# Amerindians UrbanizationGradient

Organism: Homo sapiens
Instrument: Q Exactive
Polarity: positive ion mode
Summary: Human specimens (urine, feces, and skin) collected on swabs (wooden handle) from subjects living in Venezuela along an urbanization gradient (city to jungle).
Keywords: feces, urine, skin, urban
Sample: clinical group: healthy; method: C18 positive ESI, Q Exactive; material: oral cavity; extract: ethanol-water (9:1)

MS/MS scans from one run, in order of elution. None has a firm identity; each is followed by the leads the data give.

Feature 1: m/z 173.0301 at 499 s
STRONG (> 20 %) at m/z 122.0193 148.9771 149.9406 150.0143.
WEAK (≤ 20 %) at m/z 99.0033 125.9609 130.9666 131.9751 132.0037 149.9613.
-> Reads as inorganic or metal-containing ion. Confidence 0.80.

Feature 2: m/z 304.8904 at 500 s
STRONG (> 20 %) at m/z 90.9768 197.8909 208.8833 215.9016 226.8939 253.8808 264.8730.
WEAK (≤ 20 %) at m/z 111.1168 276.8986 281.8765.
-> Reads as inorganic or metal-containing ion. Confidence 0.80.

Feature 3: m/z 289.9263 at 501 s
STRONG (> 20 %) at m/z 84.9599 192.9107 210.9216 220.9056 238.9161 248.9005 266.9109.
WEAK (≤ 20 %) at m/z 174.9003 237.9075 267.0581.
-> Reads as inorganic or metal-containing ion. Confidence 0.80.

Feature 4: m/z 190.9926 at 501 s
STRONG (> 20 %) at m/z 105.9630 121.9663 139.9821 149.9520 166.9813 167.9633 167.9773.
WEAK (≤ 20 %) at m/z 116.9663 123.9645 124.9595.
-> Reads as inorganic or metal-containing ion. Confidence 0.80.

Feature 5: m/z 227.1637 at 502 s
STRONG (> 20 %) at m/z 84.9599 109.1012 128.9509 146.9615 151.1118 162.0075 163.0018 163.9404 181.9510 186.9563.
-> Tentative composition C13H23O3+. Some main peaks are unassigned, so the spectrum may be mixed.

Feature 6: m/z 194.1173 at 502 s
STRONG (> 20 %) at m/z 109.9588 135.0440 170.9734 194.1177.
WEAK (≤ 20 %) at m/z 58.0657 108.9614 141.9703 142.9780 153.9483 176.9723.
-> Composition C11H16NO2+; not identified further.

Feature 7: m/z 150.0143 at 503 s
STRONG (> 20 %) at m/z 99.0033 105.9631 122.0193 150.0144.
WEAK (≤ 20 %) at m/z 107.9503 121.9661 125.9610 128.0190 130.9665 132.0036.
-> Mass differences fit H2O to 132.0036, CO to 122.0193.

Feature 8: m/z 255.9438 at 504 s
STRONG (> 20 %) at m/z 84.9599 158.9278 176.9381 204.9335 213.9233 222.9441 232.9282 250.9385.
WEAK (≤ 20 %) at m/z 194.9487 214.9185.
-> Reads as inorganic or metal-containing ion. Confidence 0.80.

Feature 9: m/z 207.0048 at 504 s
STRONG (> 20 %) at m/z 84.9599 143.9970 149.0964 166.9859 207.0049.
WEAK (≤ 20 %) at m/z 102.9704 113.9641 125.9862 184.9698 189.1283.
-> Reads as inorganic or metal-containing ion. Confidence 0.80.

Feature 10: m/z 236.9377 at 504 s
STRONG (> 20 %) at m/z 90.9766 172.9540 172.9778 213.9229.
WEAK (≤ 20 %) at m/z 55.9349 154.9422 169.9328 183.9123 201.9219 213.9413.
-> Reads as inorganic or metal-containing ion. Confidence 0.80.

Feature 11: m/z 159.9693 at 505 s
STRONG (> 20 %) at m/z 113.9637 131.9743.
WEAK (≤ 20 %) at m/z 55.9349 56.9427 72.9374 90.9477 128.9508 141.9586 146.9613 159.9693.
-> Reads as inorganic or metal-containing ion. Confidence 0.80.

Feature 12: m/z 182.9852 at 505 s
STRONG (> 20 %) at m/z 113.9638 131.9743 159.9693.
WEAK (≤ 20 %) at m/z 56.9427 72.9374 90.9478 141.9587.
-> Reads as inorganic or metal-containing ion. Confidence 0.80.

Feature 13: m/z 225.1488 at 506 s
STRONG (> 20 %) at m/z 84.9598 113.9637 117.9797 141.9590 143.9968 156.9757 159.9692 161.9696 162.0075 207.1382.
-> Composition C13H21O3+; not identified further. This scan alone may not settle the call. Some main peaks are unassigned, so the spectrum may be mixed.

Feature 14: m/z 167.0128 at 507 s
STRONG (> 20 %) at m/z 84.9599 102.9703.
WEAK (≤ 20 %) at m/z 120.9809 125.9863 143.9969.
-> Reads as inorganic or metal-containing ion. Confidence 0.80.

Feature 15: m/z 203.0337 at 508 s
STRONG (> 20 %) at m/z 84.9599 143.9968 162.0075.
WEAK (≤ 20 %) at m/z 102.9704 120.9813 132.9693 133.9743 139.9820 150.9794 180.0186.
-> Probably not a sample metabolite as such: calcium adduct ion, CaC5H11N2O4+. Confidence 0.66.

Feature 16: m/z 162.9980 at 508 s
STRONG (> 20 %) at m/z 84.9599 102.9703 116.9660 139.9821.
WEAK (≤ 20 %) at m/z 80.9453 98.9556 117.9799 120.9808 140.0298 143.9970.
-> Reads as inorganic or metal-containing ion. This scan alone may not settle the call. Confidence 0.78.

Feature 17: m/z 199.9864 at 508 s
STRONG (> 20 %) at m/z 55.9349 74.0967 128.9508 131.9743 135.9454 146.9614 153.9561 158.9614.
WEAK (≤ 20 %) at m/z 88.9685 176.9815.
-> Reads as inorganic or metal-containing ion. Confidence 0.80.

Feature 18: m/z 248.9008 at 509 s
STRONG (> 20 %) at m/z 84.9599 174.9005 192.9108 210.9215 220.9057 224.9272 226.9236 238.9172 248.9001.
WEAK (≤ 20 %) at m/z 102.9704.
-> Reads as inorganic or metal-containing ion. Confidence 0.80.

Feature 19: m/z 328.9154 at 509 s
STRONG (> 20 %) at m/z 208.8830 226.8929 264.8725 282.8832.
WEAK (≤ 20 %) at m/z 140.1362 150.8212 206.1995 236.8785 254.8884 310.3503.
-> Reads as inorganic or metal-containing ion. Confidence 0.80.

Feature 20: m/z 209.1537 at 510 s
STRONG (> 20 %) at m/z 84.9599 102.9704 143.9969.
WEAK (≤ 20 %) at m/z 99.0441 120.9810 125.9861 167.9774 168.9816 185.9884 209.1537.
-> Composition C13H21O2+; not identified further. This scan alone may not settle the call. Some main peaks are unassigned, so the spectrum may be mixed.

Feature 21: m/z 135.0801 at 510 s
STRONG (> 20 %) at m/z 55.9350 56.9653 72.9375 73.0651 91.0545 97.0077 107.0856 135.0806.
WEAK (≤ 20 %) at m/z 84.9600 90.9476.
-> Composition C9H11O+; not identified further. Possibly formed in the source.

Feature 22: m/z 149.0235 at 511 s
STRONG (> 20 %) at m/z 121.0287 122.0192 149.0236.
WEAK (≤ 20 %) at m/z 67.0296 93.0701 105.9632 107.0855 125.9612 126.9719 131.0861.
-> Composition C8H5O3+; not identified further.

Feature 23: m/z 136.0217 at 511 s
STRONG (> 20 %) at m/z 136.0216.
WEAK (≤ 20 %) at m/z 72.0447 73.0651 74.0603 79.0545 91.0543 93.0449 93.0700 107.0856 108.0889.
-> Tentative composition C7H6NS+. The call may need more than this one scan.

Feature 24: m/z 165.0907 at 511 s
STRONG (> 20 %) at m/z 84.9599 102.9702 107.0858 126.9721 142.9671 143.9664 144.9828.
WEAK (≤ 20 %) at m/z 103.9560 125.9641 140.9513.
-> Tentative composition C10H13O2+. Some main peaks are unassigned, so the spectrum may be mixed.

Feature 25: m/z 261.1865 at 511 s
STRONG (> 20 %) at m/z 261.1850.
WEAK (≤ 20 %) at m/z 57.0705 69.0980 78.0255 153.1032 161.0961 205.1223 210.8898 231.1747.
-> Likely formula C17H24O2 ([M+H]+, ion C17H25O2+). Confidence 0.80.
Peaks: 261.1850 precursor | 231.1747 C16H23O+ | 205.1223 C13H17O2+ | 161.0961 C11H13O+ | 57.0705 C4H9+

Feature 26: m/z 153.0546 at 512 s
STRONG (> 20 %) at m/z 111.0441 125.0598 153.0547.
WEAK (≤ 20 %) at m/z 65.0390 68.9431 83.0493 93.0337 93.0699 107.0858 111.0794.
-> Likely formula C8H8O3 ([M+H]+, ion C8H9O3+). Confidence 0.75.
Ranked candidates for C8H8O3 [M+H]+: Vanillin, COc1cc(C=O)ccc1O (15%) | Ortho-Vanillin, COc1cccc(C=O)c1O (3%) | not listed (82%)
Peaks: 153.0547 precursor | 125.0598 C7H9O2+ | 111.0441 C6H7O2+ | 93.0337 C6H5O+ | 83.0493 C5H7O+ | 65.0390 C5H5+

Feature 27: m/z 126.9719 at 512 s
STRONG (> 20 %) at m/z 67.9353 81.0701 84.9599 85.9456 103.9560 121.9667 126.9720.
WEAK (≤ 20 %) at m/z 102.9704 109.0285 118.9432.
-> Probably not a sample metabolite as such: chromium adduct ion, CrC2H5NO2+. Confidence 0.77.

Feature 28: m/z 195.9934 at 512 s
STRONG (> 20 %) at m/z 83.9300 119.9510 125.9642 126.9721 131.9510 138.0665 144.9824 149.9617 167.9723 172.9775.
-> Reads as inorganic or metal-containing ion. Confidence 0.80.

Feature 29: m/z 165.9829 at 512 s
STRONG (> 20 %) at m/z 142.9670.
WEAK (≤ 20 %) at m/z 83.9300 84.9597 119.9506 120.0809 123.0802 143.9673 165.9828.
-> Reads as inorganic or metal-containing ion. Confidence 0.80.

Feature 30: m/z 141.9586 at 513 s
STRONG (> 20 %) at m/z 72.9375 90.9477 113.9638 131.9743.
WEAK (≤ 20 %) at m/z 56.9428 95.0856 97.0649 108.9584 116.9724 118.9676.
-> Reads as inorganic or metal-containing ion. Confidence 0.80.

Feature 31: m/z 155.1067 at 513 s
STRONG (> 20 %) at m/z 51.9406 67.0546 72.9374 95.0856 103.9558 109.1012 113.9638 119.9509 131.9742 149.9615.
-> Composition C9H15O2+; not identified further. This scan alone may not settle the call. Some main peaks are unassigned, so the spectrum may be mixed.

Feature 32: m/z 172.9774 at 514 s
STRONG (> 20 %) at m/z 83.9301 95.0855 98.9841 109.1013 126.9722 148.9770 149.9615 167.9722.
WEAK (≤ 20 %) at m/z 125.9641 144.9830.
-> Reads as inorganic or metal-containing ion. Confidence 0.80.

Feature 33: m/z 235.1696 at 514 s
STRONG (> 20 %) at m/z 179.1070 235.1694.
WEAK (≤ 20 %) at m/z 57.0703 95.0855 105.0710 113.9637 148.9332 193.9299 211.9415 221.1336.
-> Likely formula C15H22O2 ([M+H]+, ion C15H23O2+). Confidence 0.88.
Ranked candidates for C15H22O2 [M+H]+: 3,5-Ditert-butyl-4-hydroxybenzaldehyde, CC(C)(C)c1cc(C=O)cc(C(C)(C)C)c1O (19%) | 3,5-Di-tert-butylsalicylaldehyde, CC(C)(C)c1cc(C=O)c(O)c(C(C)(C)C)c1 (3%) | not listed (78%)
Peaks: 235.1694 precursor | 179.1070 C11H15O2+ | 95.0855 C7H11+ | 57.0703 C4H9+

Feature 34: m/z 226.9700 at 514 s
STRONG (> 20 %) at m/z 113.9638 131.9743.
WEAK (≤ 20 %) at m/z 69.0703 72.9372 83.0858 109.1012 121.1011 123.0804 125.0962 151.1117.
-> Probably not a sample metabolite as such: iron adduct ion, FeC7H9NO2S+. Confidence 0.55.
